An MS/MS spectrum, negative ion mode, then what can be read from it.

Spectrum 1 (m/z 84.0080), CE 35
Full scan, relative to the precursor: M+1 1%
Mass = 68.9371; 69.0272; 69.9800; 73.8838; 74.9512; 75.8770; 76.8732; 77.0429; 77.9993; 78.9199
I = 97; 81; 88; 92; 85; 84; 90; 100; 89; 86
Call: Likely inorganic or metal-containing ion. (p = 0.65). Elutes at 12.4 min.

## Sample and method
Organism or sample type: Mus musculus
MS platform: Thermo Q Exactive Orbitrap
Run details: material: fetal heart; genotype: Akita diabetic dam; health: diabetic pregnancy (hyperglycemic); treatment: 13C-glucose infusion of dam for 3 hours; time: embryonic day 10
Study: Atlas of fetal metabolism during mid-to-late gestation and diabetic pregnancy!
